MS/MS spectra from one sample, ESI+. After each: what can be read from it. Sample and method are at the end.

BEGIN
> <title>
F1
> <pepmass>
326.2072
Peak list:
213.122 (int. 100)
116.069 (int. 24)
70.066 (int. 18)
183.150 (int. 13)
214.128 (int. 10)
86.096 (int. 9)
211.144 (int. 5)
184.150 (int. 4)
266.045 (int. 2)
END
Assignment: Tentatively Ile-Pro-Pro, CCC(C)C(N)C(=O)N1CCCC1C(=O)N1CCCC1C(=O)O or a related isomer (C16H27N3O4, [M+H]+). tR 88 s.
Peak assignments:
70.066 C4H8N+
86.096 C5H12N+
116.069 C5H10NO2+
183.150 C10H19N2O+ loss of C6H9NO3
211.144 C11H19N2O2+ loss of C5H9NO2
213.122 C10H17N2O3+ loss of C6H11NO
Candidates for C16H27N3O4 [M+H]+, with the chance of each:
Ile-Pro-Pro, CCC(C)C(N)C(=O)N1CCCC1C(=O)N1CCCC1C(=O)O: 0.34
Leu-Pro-Pro, CC(C)CC(N)C(=O)N1CCCC1C(=O)N1CCCC1C(=O)O: 0.30
something else: 0.36

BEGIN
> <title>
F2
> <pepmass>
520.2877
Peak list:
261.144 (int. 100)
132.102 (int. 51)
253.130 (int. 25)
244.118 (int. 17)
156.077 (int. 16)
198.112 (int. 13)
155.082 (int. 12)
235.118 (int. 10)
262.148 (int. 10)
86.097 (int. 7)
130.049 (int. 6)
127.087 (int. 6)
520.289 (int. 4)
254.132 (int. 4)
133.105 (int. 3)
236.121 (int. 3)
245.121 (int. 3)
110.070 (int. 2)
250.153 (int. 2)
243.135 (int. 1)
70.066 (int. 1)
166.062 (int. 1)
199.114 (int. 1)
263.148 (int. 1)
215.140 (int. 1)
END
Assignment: Composition C24H38N7O6+; not identified further. Class: Polypeptides. A better scan would help confirm this. tR 68 s.
Peak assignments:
86.097 C5H12N+
127.087 C6H11N2O+
130.049 C5H8NO3+
132.102 C6H14NO2+
155.082 C7H11N2O2+
156.077 C6H10N3O2+
198.112 C10H16NO3+
253.130 C11H17N4O3+
520.289 C24H38N7O6+ precursor

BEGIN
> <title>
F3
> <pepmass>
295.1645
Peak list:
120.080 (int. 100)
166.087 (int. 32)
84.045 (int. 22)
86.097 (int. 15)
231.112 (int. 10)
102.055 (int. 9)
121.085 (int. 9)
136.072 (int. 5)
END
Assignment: Tentatively H-Leu-Tyr-OH, CC(C)CC(N)C(=O)NC(Cc1ccc(O)cc1)C(=O)O or a related isomer (C15H22N2O4, [M+H]+). Class: Carboxylic acids and derivatives. A better scan would help confirm this. tR 63 s.
Peak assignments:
84.045 C4H6NO+
86.097 C5H12N+
102.055 C4H8NO2+ loss of C11H15NO2
120.080 C8H10N+ loss of C7H13NO4
166.087 C9H12NO2+ loss of C6H11NO2
231.112 C13H15N2O2+ loss of C2H8O2
Candidates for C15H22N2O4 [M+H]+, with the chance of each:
H-Leu-Tyr-OH, CC(C)CC(N)C(=O)NC(Cc1ccc(O)cc1)C(=O)O: 0.52
Ile-Tyr, CCC(C)C(N)C(=O)NC(Cc1ccc(O)cc1)C(=O)O: 0.08
something else: 0.40

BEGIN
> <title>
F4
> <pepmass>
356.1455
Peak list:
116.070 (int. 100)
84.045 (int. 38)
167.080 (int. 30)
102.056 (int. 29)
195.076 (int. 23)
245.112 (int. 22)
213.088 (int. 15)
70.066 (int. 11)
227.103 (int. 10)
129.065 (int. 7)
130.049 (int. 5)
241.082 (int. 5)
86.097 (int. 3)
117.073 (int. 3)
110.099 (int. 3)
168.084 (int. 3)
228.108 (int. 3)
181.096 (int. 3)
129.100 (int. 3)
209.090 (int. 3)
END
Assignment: C15H22N3O7+; most likely C15H21N3O7 as [M+H]+. No structure assigned. tR 51 s.
Peak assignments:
70.066 C4H8N+
84.045 C4H6NO+
102.056 C4H8NO2+
116.070 C5H10NO2+
129.065 C5H9N2O2+
130.049 C5H8NO3+
167.080 C8H11N2O2+ loss of C7H11NO5
195.076 C9H11N2O3+ loss of C6H11NO4
213.088 C9H13N2O4+ loss of C6H9NO3
227.103 C10H15N2O4+ loss of C5H7NO3
241.082 C10H13N2O5+ loss of C5H9NO2
245.112 C10H17N2O5+ loss of C5H5NO2
Candidates, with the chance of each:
Glu-Glu-Pro, NC(CCC(=O)O)C(=O)NC(CCC(=O)O)C(=O)N1CCCC1C(=O)O as [M+H-H2O]+: 0.18
O=C(O)CCC(NC(=O)C1CCC(=O)N1)C(=O)N1CCCC1C(=O)O as [M+H]+ (in silico): 0.13
something else: 0.69

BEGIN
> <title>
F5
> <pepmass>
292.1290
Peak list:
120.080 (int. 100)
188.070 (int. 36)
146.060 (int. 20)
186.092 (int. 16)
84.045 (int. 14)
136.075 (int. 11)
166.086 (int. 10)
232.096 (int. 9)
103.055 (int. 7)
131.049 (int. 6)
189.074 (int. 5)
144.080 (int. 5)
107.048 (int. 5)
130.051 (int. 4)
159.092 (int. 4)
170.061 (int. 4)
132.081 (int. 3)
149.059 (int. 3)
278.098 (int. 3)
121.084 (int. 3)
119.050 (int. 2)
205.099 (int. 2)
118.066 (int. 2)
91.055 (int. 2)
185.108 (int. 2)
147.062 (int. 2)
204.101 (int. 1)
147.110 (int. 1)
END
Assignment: Composition C14H18N3O4+; not identified further. Class: Carboxylic acids and derivatives. A better scan would help confirm this. tR 89 s.
Peak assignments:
84.045 C4H6NO+
103.055 C8H7+ loss of C6H11N3O4
107.048 C7H7O+ loss of C7H11N3O3
120.080 C8H10N+ loss of C6H8N2O4
130.051 C5H8NO3+ loss of C9H10N2O
131.049 C9H7O+ loss of C5H11N3O3
136.075 C8H10NO+ loss of C6H8N2O3
144.080 C10H10N+ loss of C4H8N2O4
146.060 C9H8NO+ loss of C5H10N2O3
159.092 C10H11N2+ loss of C4H7NO4
166.086 C9H12NO2+ loss of C5H6N2O2
186.092 C12H12NO+ loss of C2H6N2O3
188.070 C11H10NO2+ loss of C3H8N2O2
232.096 C13H14NO3+ loss of CH4N2O
Candidates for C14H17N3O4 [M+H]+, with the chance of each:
NC(CO)C(=O)NC(Cc1c[nH]c2ccccc12)C(=O)O: 0.30
Trp-Ser, NC(Cc1c[nH]c2ccccc12)C(=O)NC(CO)C(=O)O: 0.03
something else: 0.67

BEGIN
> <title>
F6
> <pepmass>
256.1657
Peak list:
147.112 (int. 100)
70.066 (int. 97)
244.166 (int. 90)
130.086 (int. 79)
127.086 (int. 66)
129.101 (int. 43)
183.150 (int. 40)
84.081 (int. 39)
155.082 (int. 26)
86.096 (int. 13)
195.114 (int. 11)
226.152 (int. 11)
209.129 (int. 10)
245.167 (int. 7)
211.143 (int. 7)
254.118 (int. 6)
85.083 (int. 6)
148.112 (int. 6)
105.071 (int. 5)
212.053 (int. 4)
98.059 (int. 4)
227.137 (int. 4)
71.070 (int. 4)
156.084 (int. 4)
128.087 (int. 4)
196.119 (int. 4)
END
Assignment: Low-mass fragments fit 86.096 C5H12N+, 84.081 C5H10N+, 70.066 C4H8N+. Tentative formulas, best first: C12H22N3O3+, score 0.45. tR 53 s.

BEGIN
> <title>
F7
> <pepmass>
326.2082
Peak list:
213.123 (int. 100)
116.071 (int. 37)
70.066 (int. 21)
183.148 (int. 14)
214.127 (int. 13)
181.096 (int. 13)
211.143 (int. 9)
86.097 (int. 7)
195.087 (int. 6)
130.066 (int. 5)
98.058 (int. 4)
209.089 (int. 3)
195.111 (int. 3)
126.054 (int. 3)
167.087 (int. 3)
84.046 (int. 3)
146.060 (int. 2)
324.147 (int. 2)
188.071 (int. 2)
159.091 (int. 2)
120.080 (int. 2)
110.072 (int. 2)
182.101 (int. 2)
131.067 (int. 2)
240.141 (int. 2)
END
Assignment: Tentatively Ile-Pro-Pro, CCC(C)C(N)C(=O)N1CCCC1C(=O)N1CCCC1C(=O)O or a related isomer (C16H27N3O4, [M+H]+). tR 58 s.
Peak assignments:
70.066 C4H8N+
86.097 C5H12N+
116.071 C5H10NO2+
130.066 C9H8N+ loss of C7H20N2O4
181.096 C9H13N2O2+ loss of C7H15NO2
183.148 C10H19N2O+ loss of C6H9NO3
211.143 C11H19N2O2+ loss of C5H9NO2
213.123 C10H17N2O3+ loss of C6H11NO
Candidates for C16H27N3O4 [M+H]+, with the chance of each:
Ile-Pro-Pro, CCC(C)C(N)C(=O)N1CCCC1C(=O)N1CCCC1C(=O)O: 0.34
Leu-Pro-Pro, CC(C)CC(N)C(=O)N1CCCC1C(=O)N1CCCC1C(=O)O: 0.30
something else: 0.36

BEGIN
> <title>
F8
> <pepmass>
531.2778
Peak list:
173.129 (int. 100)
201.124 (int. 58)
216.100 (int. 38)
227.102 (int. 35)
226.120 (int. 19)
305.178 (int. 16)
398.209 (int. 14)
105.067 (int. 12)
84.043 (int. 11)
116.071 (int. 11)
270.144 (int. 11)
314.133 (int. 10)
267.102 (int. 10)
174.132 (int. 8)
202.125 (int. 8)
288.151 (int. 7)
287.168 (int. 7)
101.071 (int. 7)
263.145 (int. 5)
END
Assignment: Low-mass fragments fit 116.071 C5H10NO2+, 101.071 C4H9N2O+. tR 82 s.

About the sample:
Source given for the study: food metagenome
Instrument: maXis
Sample: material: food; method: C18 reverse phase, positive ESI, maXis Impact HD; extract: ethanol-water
Data set: GFOP - Food - Plate1-26;28
